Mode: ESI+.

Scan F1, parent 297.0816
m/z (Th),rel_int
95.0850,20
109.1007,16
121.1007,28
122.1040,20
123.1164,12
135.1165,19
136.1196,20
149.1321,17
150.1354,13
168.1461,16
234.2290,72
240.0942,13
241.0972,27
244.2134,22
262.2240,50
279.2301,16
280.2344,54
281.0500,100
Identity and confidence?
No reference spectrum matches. No confident formula. Fragments with one fitting formula: 95.0850 C7H11+. RT = 6.8 min

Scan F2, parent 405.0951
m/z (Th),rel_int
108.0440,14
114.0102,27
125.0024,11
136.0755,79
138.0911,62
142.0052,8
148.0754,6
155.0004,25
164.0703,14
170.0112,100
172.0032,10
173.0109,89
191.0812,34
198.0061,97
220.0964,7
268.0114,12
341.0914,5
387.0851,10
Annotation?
[M+H]+ of C18H17ClN4O5, probably CCOc1ccc(NC(=O)C(N=Nc2ccc(Cl)cc2[N+](=O)[O-])C(C)=O)cc1. Confidence 0.73. RT = 7.3 min.
Chance of each structure for C18H17ClN4O5 [M+H]+: CCOc1ccc(NC(=O)C(N=Nc2ccc(Cl)cc2[N+](=O)[O-])C(C)=O)cc1: 0.73 | something else: 0.27
Peak assignments: 108.0440 = C6H6NO+ | 114.0102 = C5H5ClN+ | 125.0024 = C6H4ClN+• | 136.0755 = C8H10NO+ | 138.0911 = C8H12NO+ | 142.0052 = C6H5ClNO+ | 148.0754 = C9H10NO+ | 155.0004 = C6H4ClN2O+ | 164.0703 = C9H10NO2+ | 170.0112 = C6H5ClN3O+ | 173.0109 = C6H6ClN2O2+ | 191.0812 = C10H11N2O2+ | 198.0061 = C7H5ClN3O2+ | 220.0964 = C12H14NO3+ | 268.0114 = C10H7ClN3O4+ | 387.0851 = C18H16ClN4O4+ (H2O lost)

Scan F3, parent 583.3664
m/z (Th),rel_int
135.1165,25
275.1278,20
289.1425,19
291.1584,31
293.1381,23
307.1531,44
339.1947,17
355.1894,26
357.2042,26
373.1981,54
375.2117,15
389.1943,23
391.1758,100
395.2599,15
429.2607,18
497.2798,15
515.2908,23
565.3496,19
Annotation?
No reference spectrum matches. No confident formula. Fragments with one fitting formula: 135.1165 C10H15+. RT = 7.5 min

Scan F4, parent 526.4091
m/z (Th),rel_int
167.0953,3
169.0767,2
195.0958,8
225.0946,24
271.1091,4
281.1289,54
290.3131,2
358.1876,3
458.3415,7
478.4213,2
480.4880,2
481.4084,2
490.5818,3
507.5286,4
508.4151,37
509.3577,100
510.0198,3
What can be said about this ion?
The ion is C30H56NO6+. This scan alone may not settle the call. Much of the strong signal is not assigned to this ion. RT = 8.7 min

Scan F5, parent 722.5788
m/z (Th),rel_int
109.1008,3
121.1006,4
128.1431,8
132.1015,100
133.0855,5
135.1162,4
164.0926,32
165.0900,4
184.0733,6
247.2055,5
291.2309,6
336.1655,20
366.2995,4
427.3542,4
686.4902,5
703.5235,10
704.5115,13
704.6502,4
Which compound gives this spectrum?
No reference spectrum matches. No confident formula. Fragments with one fitting formula: 164.0926 C7H10N5+, 133.0855 C6H13O3+, 132.1015 C6H14NO2+, 128.1431 C8H18N+. RT = 13.3 min

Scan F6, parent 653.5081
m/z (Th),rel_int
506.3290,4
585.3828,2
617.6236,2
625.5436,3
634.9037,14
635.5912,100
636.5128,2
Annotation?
The ion is C37H69N2O7+. This scan alone may not settle the call. Much of the strong signal is not assigned to this ion. RT = 14.7 min

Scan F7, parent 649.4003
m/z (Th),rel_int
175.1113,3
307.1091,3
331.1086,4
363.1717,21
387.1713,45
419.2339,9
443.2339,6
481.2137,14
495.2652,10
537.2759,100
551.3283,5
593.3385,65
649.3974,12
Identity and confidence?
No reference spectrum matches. Candidate ion formulas, none certain: C40H58O5P+ (score 0.34, explains 98%); C30H57N4O11+ (score 0.12, explains 100%). Losses from the precursor: C4H8 to 593.3385. RT = 16.5 min

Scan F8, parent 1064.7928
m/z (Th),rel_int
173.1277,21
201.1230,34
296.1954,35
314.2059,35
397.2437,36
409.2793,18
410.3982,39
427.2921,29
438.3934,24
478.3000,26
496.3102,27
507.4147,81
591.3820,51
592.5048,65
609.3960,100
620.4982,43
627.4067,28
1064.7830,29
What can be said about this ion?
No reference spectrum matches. No confident formula. Fragments with one fitting formula: 173.1277 C8H17N2O2+. RT = 17.4 min

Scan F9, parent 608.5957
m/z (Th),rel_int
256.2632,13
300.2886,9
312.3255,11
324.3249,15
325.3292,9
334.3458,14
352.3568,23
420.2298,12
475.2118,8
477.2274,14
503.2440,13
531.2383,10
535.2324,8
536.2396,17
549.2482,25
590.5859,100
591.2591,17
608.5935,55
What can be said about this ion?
Probably Cer 39:1;O2, C39H77NO3, as [M+H]+. Confidence 0.74. RT = 23.9 min.
Peak assignments: 256.2632 = C16H34NO+ | 300.2886 = C18H38NO2+ | 312.3255 = C20H42NO+ | 324.3249 = C21H42NO+ | 334.3458 = C23H44N+ | 352.3568 = C23H46NO+ | 590.5859 = C39H76NO2+ (H2O lost) | 608.5935 = C39H78NO3+ (precursor)

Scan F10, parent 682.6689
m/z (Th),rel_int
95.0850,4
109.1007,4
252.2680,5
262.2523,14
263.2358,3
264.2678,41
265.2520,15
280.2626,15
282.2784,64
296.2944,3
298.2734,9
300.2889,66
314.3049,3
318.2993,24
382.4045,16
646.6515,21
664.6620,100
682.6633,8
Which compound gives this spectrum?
The ion is C43H88NO4+. Class: Sphingolipids. Confidence 1.00. RT = 25.6 min.
Peak assignments: 252.2680 = C17H34N+ | 262.2523 = C18H32N+ | 264.2678 = C18H34N+ | 265.2520 = C18H33O+ | 280.2626 = C18H34NO+ | 282.2784 = C18H36NO+ | 298.2734 = C18H36NO2+ | 300.2889 = C18H38NO2+ | 318.2993 = C18H40NO3+ | 382.4045 = C25H52NO+ | 682.6633 = C43H88NO4+ (precursor)

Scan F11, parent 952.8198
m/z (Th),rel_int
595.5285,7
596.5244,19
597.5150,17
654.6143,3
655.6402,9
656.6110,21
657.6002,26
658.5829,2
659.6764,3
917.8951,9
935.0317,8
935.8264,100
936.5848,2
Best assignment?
The ion is C61H108NO6+. The selected precursor is its M+2 isotope peak. RT = 27.9 min

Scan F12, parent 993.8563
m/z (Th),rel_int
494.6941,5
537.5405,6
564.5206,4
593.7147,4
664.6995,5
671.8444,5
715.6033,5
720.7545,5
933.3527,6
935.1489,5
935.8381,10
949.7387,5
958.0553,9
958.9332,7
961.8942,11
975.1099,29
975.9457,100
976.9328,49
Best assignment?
The ion is C63H113N2O6+. Another ion of the same compound would help confirm this. RT = 28.2 min

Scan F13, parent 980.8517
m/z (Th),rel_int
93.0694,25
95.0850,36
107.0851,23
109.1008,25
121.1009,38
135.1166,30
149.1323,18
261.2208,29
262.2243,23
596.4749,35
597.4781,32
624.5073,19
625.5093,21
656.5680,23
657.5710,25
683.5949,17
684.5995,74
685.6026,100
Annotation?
The ion is C63H112NO6+. Class: Glycerolipids. The selected precursor is its M+2 isotope peak. Confidence 0.97. RT = 28.2 min

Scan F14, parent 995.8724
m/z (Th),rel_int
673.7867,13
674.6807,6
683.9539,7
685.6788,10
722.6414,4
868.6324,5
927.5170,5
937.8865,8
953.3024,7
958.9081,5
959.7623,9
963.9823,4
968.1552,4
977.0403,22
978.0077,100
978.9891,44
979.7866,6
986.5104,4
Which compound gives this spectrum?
Best ion formula, uncertain: C63H115N2O6+. Another ion of the same compound would help confirm this. RT = 28.6 min

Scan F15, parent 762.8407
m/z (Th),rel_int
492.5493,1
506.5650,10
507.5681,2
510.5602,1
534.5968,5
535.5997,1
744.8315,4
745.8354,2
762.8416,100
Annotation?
Tentatively hexadecyl-hydroxy-dioctadecylazanium, CCCCCCCCCCCCCCCCCC[N+](O)(CCCCCCCCCCCCCCCC)CCCCCCCCCCCCCCCCCC or a related isomer (C52H108NO, [M]+). Confidence 0.69. RT = 29.2 min.
Chance of each structure for C52H108NO [M]+: hexadecyl-hydroxy-dioctadecylazanium, CCCCCCCCCCCCCCCCCC[N+](O)(CCCCCCCCCCCCCCCC)CCCCCCCCCCCCCCCCCC: 0.69 | something else: 0.31
Peak assignments: 492.5493 = C34H70N+ | 506.5650 = C35H72N+ | 510.5602 = C34H72NO+ | 534.5968 = C37H76N+ | 744.8315 = C52H106N+ (H2O lost) | 762.8416 = C52H108NO+ (precursor)

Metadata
Source given for the study: soil microbial community
Instrument: LTQ Orbitrap Velos Pro
Method: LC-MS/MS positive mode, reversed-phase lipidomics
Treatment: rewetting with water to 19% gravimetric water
Material: arid grassland soil
Time: 180 min after wet-up
Project: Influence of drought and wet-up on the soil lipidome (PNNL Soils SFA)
